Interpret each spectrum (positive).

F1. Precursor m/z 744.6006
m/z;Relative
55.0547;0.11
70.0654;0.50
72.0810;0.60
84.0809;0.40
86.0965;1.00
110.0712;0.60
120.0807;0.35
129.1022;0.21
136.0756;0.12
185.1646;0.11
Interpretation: Tentative formulas, best first: C41H83N3O6P+ 0.50. Top candidate: [M+H]+ of C41H82N3O6P. If C41H83N3O6P+: fragments: 185.1646 C10H21N2O+, 136.0756 C8H10NO+, 129.1022 C6H13N2O+, 120.0807 C8H10N+, 110.0712 C5H8N3+, 86.0965 C5H12N+, 84.0809 C5H10N+, 72.0810 C4H10N+, 70.0654 C4H8N+, 55.0547 C4H7+. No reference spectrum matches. Elutes at 4.8 min.

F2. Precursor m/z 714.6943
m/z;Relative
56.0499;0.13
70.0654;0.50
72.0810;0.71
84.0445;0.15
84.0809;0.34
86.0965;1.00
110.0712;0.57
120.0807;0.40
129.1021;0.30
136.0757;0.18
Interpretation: Low-mass fragments fit 136.0757 C8H10NO+, 129.1021 C6H13N2O+, 120.0807 C8H10N+, 110.0712 C5H8N3+, 86.0965 C5H12N+, 84.0809 C5H10N+, 84.0445 C4H6NO+, 72.0810 C4H10N+, 70.0654 C4H8N+, 56.0499 C3H6N+. No confident formula. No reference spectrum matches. Elutes at 4.7 min.

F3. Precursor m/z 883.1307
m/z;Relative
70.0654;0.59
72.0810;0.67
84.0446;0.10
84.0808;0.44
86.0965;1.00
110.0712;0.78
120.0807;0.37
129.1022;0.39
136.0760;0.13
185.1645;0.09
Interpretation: Low-mass fragments fit 136.0760 C8H10NO+, 129.1022 C6H13N2O+, 120.0807 C8H10N+, 110.0712 C5H8N3+, 86.0965 C5H12N+, 84.0808 C5H10N+, 84.0446 C4H6NO+, 72.0810 C4H10N+, 70.0654 C4H8N+. No confident formula. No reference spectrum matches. Elutes at 4.9 min.

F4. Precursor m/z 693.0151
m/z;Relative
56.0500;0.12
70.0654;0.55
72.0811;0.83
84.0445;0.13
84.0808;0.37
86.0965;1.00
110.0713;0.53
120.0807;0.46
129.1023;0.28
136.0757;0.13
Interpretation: Low-mass fragments fit 136.0757 C8H10NO+, 129.1023 C6H13N2O+, 120.0807 C8H10N+, 110.0713 C5H8N3+, 86.0965 C5H12N+, 84.0808 C5H10N+, 84.0445 C4H6NO+, 72.0811 C4H10N+, 70.0654 C4H8N+, 56.0500 C3H6N+. No confident formula. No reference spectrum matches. Elutes at 5.0 min.

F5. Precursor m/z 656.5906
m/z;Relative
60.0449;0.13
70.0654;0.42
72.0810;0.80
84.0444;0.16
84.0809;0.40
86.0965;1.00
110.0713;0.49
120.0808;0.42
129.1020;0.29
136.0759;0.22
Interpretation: Low-mass fragments fit 136.0759 C8H10NO+, 129.1020 C6H13N2O+, 120.0808 C8H10N+, 110.0713 C5H8N3+, 86.0965 C5H12N+, 84.0809 C5H10N+, 84.0444 C4H6NO+, 72.0810 C4H10N+, 70.0654 C4H8N+, 60.0449 C2H6NO+. No confident formula. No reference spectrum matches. Elutes at 4.8 min.

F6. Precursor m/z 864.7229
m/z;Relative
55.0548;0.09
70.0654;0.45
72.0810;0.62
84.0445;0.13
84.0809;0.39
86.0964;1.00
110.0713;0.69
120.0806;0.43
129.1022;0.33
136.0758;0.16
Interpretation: Low-mass fragments fit 136.0758 C8H10NO+, 129.1022 C6H13N2O+, 120.0806 C8H10N+, 110.0713 C5H8N3+, 86.0964 C5H12N+, 84.0809 C5H10N+, 84.0445 C4H6NO+, 72.0810 C4H10N+, 70.0654 C4H8N+, 55.0548 C4H7+. No confident formula. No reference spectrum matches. Elutes at 4.9 min.

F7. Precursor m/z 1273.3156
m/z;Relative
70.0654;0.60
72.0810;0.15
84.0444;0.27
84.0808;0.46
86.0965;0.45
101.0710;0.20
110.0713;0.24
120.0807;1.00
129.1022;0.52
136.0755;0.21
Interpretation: Low-mass fragments fit 136.0755 C8H10NO+, 129.1022 C6H13N2O+, 120.0807 C8H10N+, 110.0713 C5H8N3+, 101.0710 C4H9N2O+, 86.0965 C5H12N+, 84.0808 C5H10N+, 84.0444 C4H6NO+, 72.0810 C4H10N+, 70.0654 C4H8N+. No confident formula. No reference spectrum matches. Elutes at 4.8 min.

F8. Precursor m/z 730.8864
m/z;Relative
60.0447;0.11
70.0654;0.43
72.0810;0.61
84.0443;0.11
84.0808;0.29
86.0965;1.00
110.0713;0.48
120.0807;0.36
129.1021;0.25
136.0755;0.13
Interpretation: Low-mass fragments fit 136.0755 C8H10NO+, 129.1021 C6H13N2O+, 120.0807 C8H10N+, 110.0713 C5H8N3+, 86.0965 C5H12N+, 84.0808 C5H10N+, 84.0443 C4H6NO+, 72.0810 C4H10N+, 70.0654 C4H8N+, 60.0447 C2H6NO+. No confident formula. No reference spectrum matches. Elutes at 4.7 min.
